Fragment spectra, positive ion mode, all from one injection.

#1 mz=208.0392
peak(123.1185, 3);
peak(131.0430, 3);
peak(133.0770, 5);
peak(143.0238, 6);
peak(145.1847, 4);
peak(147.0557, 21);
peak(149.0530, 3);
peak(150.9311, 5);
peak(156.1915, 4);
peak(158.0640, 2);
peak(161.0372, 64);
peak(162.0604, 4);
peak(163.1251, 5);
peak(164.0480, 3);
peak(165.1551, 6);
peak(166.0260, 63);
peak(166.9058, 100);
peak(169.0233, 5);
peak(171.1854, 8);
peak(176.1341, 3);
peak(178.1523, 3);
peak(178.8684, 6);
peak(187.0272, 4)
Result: Reads as inorganic or metal-containing ion. A better scan would help confirm this. (p = 0.72). Elutes at 14.4 min.

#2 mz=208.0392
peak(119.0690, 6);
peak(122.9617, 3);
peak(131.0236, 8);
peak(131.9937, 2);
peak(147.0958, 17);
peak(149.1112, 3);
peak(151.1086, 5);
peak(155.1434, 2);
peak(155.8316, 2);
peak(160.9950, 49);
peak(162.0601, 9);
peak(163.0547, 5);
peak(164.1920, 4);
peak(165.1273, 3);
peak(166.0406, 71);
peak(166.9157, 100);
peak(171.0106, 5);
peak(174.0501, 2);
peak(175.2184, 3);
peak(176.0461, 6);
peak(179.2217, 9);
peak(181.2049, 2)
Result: Reads as inorganic or metal-containing ion. A better scan would help confirm this. (p = 0.78). Elutes at 14.4 min.

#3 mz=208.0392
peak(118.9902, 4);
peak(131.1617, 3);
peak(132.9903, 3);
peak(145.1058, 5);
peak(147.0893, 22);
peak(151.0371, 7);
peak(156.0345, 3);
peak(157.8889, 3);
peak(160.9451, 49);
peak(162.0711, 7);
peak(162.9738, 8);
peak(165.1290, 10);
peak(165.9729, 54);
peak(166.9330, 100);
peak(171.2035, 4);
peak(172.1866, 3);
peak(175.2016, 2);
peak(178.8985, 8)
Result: Reads as inorganic or metal-containing ion. A better scan would help confirm this. (p = 0.73). Elutes at 14.5 min.

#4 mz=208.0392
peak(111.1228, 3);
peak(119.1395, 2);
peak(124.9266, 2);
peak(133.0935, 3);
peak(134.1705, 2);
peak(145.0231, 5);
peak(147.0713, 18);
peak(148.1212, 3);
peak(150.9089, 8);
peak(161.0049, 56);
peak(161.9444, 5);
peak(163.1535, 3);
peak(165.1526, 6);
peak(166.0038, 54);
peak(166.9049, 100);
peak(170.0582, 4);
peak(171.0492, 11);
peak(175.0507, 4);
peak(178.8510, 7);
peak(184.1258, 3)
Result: Reads as inorganic or metal-containing ion. A better scan would help confirm this. (p = 0.67). Elutes at 14.5 min.

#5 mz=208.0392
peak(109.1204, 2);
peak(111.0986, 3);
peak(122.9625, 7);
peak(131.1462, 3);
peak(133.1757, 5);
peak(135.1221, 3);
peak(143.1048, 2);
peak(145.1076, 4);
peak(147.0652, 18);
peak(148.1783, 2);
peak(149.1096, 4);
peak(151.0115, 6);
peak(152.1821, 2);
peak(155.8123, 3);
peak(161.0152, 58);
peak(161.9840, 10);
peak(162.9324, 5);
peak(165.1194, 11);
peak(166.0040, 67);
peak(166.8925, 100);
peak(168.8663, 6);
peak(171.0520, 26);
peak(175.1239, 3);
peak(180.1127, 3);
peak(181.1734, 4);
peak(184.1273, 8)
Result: Reads as inorganic or metal-containing ion. A better scan would help confirm this. (p = 0.78). Elutes at 14.5 min.

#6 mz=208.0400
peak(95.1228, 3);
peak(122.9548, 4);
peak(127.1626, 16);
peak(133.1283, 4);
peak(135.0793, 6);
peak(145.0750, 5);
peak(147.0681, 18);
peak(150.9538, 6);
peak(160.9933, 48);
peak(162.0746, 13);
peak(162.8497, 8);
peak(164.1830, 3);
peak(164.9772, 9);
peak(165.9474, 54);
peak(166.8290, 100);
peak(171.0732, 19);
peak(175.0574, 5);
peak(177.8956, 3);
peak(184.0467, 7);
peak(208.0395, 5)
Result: Reads as inorganic or metal-containing ion. A better scan would help confirm this. (p = 0.70). Elutes at 14.5 min.

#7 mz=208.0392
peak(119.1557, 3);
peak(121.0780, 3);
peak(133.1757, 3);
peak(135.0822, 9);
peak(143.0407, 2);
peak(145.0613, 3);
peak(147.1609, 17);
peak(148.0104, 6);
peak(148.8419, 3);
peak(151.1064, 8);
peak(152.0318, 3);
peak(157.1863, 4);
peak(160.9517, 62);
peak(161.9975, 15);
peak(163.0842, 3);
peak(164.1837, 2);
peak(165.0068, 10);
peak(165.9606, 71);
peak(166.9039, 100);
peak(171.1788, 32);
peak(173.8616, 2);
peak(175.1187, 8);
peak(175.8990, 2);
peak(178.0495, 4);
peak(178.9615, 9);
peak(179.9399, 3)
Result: Reads as inorganic or metal-containing ion. A better scan would help confirm this. (p = 0.74). Elutes at 14.5 min.

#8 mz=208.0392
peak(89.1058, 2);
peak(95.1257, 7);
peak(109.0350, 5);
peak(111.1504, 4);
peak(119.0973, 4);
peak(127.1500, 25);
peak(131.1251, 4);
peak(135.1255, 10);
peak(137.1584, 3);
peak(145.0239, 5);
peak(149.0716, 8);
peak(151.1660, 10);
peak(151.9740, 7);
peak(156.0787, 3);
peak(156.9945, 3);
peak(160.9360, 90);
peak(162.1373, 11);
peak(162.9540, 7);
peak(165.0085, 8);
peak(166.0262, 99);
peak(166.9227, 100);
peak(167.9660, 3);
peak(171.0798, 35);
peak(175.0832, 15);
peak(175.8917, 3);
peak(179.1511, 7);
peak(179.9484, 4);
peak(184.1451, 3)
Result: Reads as inorganic or metal-containing ion. A better scan would help confirm this. (p = 0.78). Elutes at 14.5 min.

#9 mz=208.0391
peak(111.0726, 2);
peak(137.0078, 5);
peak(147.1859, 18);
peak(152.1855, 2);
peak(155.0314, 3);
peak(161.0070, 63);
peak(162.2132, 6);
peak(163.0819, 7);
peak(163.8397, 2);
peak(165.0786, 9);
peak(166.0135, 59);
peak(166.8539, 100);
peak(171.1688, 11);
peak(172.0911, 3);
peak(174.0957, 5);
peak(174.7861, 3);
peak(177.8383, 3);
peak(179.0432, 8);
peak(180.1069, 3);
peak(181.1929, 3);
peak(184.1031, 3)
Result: Reads as inorganic or metal-containing ion. A better scan would help confirm this. (p = 0.77). Elutes at 14.6 min.

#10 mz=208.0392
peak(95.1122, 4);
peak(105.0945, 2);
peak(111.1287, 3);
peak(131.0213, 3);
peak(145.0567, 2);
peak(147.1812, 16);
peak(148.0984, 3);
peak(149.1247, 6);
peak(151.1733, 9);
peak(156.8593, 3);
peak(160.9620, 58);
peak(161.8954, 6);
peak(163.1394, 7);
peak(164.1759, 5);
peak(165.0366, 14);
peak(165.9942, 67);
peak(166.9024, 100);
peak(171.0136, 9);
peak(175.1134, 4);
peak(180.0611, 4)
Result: Reads as inorganic or metal-containing ion. A better scan would help confirm this. (p = 0.77). Elutes at 14.6 min.

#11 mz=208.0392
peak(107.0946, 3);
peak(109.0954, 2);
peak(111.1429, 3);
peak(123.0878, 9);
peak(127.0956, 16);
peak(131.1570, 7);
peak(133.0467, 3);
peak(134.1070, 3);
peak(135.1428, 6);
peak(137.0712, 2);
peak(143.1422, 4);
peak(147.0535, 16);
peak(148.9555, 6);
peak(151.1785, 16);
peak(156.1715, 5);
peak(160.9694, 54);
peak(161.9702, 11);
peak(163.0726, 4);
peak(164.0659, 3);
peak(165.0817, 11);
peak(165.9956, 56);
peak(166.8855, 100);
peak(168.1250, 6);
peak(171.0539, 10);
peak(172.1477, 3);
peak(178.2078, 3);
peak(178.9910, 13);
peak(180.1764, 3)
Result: Reads as inorganic or metal-containing ion. A better scan would help confirm this. (p = 0.77). Elutes at 14.6 min.

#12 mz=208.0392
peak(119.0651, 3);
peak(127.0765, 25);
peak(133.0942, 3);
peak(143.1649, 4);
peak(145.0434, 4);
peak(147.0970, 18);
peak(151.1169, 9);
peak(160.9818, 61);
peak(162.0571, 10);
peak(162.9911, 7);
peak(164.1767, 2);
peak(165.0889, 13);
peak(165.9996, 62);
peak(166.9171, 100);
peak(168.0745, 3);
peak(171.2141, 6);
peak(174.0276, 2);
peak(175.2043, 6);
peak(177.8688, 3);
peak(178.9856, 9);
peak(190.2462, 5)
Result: Reads as inorganic or metal-containing ion. A better scan would help confirm this. (p = 0.77). Elutes at 14.6 min.

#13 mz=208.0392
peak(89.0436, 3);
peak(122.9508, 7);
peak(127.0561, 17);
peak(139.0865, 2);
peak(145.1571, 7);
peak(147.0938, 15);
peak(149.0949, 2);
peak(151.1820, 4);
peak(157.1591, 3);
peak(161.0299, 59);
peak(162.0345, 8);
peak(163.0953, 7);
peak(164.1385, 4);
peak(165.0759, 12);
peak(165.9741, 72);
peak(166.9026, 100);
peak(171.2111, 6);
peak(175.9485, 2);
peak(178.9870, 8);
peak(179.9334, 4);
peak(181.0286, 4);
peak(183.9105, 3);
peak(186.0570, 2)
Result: Reads as inorganic or metal-containing ion. A better scan would help confirm this. (p = 0.78). Elutes at 14.7 min.

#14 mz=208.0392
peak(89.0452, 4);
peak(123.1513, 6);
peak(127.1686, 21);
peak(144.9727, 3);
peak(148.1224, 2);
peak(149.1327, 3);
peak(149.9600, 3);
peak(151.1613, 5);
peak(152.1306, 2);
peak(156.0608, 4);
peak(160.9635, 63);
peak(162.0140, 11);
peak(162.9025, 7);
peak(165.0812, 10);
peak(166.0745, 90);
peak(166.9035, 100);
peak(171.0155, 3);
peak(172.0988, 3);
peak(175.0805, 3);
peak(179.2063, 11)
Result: Reads as inorganic or metal-containing ion. A better scan would help confirm this. (p = 0.78). Elutes at 14.7 min.

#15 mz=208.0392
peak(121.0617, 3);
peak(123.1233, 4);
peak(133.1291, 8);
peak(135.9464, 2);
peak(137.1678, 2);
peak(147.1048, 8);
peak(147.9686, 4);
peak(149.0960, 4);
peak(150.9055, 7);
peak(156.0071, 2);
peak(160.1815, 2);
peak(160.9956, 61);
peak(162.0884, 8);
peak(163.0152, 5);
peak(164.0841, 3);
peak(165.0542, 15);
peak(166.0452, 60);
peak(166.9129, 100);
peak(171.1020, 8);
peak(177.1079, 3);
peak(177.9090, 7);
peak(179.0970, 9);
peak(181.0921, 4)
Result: Reads as inorganic or metal-containing ion. A better scan would help confirm this. (p = 0.78). Elutes at 14.7 min.

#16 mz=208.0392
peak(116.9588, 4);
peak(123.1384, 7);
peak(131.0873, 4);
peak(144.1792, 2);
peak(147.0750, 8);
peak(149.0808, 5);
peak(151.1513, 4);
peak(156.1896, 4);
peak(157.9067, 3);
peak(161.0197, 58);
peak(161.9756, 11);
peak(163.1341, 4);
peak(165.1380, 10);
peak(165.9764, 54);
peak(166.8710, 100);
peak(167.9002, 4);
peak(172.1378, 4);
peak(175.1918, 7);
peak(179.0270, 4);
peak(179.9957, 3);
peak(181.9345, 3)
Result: Reads as inorganic or metal-containing ion. A better scan would help confirm this. (p = 0.78). Elutes at 14.7 min.

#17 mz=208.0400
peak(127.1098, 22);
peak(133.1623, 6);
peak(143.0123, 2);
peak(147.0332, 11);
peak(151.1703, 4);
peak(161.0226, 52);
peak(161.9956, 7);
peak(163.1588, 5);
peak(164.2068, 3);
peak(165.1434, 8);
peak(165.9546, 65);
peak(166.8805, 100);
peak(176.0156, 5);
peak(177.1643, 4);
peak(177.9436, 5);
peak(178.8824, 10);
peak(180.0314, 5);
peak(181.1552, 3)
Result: Reads as inorganic or metal-containing ion. A better scan would help confirm this. (p = 0.68). Elutes at 14.7 min.

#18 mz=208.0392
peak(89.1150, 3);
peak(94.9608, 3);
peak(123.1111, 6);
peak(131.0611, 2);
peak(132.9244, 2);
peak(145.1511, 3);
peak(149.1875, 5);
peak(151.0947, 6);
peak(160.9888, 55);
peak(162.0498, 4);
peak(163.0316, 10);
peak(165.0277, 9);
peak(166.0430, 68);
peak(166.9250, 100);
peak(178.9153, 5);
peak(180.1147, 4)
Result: Reads as inorganic or metal-containing ion. A better scan would help confirm this. (p = 0.78). Elutes at 14.7 min.

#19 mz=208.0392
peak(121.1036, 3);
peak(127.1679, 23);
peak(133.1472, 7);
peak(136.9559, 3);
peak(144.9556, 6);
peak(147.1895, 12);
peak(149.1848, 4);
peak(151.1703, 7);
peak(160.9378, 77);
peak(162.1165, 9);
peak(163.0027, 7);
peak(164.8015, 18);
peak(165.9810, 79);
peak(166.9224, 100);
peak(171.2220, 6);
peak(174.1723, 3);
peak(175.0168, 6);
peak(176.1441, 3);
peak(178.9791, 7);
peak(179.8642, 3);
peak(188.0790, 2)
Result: Reads as inorganic or metal-containing ion. (p = 0.80). Elutes at 14.8 min.

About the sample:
Sample origin: Thalassiosira pseudonana
Acquired on: Thermo Scientific LTQ FT Ultra
Preparation in this study: Extracts reconstituted in 90:10 water:acetonitrile; reverse-phase Synergi Fusion-RP column; LTQ FT Ultra, ESI positive, m/z 100-1000.
Extract: 90:10 water:acetonitrile
Method: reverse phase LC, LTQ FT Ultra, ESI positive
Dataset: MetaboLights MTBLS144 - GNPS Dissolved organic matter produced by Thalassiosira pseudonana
